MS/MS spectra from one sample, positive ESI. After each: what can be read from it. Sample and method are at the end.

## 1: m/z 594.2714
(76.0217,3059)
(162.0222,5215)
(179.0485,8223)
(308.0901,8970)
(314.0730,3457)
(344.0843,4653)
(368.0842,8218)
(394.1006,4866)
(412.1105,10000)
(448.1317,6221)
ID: C25H44N3O11S+; most likely C25H43N3O11S as [M+H]+. No structure assigned. Class: Carboxylic acids and derivatives. (p = 0.88). Elutes at 3.1 min.

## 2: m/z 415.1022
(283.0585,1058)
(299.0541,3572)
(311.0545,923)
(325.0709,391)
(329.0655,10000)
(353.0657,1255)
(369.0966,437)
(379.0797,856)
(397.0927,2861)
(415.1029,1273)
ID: Peaks explained: 397.0927 C21H17O8+, 379.0797 C21H15O7+, 353.0657 C19H13O7+, 329.0655 C17H13O7+, 311.0545 C17H11O6+, 299.0541 C16H11O6+. C21H19O9+; most likely C21H18O9 as [M+H]+. No structure assigned. Class: Flavonoids. (p = 0.84). Elutes at 3.2 min.

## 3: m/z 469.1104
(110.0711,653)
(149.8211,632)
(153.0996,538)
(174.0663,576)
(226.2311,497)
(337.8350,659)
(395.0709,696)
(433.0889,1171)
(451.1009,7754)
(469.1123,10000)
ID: Tentatively COc1cc(-c2cc(=O)c3c(O)c(C4OC(C)C(O)C(O)C4O)c(O)cc3o2)ccc1O or a related isomer (C22H22O10, [M+Na]+). Class: Flavonoids. Another ion of the same compound would help confirm this. (p = 0.52). Elutes at 3.2 min.

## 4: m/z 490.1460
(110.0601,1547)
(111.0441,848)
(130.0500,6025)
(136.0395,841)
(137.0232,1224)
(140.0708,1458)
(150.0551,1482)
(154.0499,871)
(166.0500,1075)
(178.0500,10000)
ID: Formula candidates: C22H24N3O10+ 0.21. Low-mass fragments fit 140.0708 C7H10NO2+, 130.0500 C5H8NO3+, 111.0441 C6H7O2+, 110.0601 C6H8NO+. Elutes at 3.2 min.

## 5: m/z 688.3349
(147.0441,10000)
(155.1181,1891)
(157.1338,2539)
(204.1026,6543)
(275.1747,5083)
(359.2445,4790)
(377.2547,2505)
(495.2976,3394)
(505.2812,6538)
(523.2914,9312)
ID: Peaks explained: 523.2914 C29H39N4O5+, 204.1026 C12H14NO2+, 147.0441 C9H7O2+. Tentative composition C37H46N5O8+. (p = 0.51). Elutes at 3.3 min.

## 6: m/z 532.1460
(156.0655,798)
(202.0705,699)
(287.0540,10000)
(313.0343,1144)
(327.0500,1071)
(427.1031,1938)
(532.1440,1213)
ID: Tentative composition C25H26NO12+. Another ion of the same compound would help confirm this. (p = 0.61). Elutes at 3.4 min.

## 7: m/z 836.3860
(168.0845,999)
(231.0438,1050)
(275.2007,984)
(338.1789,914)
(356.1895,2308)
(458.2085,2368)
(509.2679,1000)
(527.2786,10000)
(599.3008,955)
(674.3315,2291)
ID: Mass differences fit C6H10O5 to 674.3315. Elutes at 3.4 min.

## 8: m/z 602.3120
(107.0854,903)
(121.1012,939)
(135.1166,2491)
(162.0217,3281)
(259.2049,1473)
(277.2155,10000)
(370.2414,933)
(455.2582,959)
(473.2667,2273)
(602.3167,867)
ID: C28H48N3O9S+; most likely C28H47N3O9S as [M+H]+. No structure assigned. (p = 0.76). Elutes at 3.5 min.

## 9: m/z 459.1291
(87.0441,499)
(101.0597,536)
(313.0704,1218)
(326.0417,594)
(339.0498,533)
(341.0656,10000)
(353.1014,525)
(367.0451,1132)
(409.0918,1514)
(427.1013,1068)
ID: Tentative composition C23H23O10+. Another ion of the same compound would help confirm this. (p = 0.57). Elutes at 3.6 min.

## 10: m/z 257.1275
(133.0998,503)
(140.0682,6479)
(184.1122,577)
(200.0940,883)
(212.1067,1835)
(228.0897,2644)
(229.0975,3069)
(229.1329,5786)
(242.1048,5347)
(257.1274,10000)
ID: Ion formula C15H17N2O2+; adduct and structure open. (p = 1.00). Elutes at 3.7 min.

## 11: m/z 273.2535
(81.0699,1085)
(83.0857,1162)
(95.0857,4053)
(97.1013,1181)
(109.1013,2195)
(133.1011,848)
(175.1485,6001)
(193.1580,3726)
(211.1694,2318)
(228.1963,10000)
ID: Formula candidates: C15H33N2O2+ 0.51. Top candidate: [M+H]+ of C15H32N2O2. If C15H33N2O2+: peaks explained: 228.1963 C13H26NO2+, 109.1013 C8H13+, 97.1013 C7H13+, 95.0857 C7H11+, 83.0857 C6H11+, 81.0699 C6H9+. Mass differences fit C2H7N to 228.1963. Elutes at 4.1 min.

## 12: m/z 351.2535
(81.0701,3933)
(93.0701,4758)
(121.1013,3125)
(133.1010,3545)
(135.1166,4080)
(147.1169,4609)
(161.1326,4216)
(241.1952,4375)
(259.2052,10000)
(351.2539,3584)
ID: C21H35O4+; most likely C21H34O4 as [M+H]+. No structure assigned. (p = 0.92). Elutes at 4.3 min.

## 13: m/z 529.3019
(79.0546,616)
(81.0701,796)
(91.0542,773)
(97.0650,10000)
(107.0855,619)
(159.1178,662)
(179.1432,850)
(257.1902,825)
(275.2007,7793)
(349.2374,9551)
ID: Tentative composition C27H45O10+. (p = 0.59). Elutes at 4.4 min.

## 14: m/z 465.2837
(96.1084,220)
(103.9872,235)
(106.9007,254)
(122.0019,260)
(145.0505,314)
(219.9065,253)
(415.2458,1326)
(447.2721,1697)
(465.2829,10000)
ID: Tentative composition C24H42NaO7+. Another ion of the same compound would help confirm this. (p = 0.86). Elutes at 4.7 min.

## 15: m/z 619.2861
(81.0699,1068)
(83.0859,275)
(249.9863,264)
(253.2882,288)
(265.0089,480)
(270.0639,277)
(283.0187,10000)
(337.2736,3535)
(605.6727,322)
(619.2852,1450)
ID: Likely the lipid LPI 18:2 (C27H49O12P, [M+Na]+). This scan alone may not settle the call. (p = 0.84). Elutes at 4.9 min.

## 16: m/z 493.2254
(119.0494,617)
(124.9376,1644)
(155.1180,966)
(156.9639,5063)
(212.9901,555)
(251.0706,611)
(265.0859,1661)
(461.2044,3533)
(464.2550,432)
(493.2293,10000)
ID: Low-mass fragments fit 155.1180 C8H15N2O+. Elutes at 5.3 min.

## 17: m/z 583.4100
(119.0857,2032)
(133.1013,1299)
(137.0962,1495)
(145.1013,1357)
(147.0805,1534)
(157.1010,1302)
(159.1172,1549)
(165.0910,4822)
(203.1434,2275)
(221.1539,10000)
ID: Formula candidates: C35H55N2O5+ 0.36. Low-mass fragments fit 159.1172 C12H15+, 157.1010 C12H13+, 145.1013 C11H13+, 137.0962 C9H13O+, 119.0857 C9H11+. Elutes at 5.8 min.

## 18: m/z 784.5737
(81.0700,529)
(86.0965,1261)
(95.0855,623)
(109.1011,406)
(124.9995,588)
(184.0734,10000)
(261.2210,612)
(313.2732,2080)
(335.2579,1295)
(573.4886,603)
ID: Tentative composition C42H82NNaO8P+. What was isolated is the M+2 isotope of that ion. (p = 0.52). Elutes at 6.5 min.

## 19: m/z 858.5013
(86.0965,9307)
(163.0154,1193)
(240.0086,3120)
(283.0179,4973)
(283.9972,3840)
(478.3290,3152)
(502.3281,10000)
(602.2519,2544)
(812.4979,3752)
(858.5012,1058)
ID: Mass differences fit CH2O2 to 812.4979. Low-mass fragments fit 86.0965 C5H12N+. Possible markers: 86.0965 (leucine or isoleucine immonium). Elutes at 7.8 min.

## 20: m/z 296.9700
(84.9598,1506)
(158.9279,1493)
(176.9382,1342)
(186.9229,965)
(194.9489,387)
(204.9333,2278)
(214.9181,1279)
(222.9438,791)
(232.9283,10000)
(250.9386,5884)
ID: Likely inorganic or metal-containing ion. (p = 0.80). Elutes at 7.8 min.

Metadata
Organism or sample type: Zea mays
Instrument: Q-Exactive
Preparation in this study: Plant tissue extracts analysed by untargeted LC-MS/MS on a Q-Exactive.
Treatment: uninoculated control
Material: sprout
Time: time point T3
Study: Corn Time Laps II
Repository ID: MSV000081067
